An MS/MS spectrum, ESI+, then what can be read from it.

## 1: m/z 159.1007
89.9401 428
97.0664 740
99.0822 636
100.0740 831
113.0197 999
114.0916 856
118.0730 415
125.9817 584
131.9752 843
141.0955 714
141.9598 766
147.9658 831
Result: Best ion formula, uncertain: C8H15O3+. Another ion of the same compound would help confirm this. Much of the strong signal is not assigned to this ion. Elutes at 1.3 min.

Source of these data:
Source: Homo sapiens
Instrument: maXis
Study design: Skin swabs from healthy volunteers were collected weekly over 9 weeks while beauty product use was stopped, then a set of common products was applied, then normal routines resumed. The study asks how personal care products change skin chemistry and how long their ingredients persist.
Treatment: common beauty products applied
Material: skin swab, Armpit
Clinical group: healthy
Time: week 4
Method: C18 positive ESI, maXis Q-TOF
Dataset: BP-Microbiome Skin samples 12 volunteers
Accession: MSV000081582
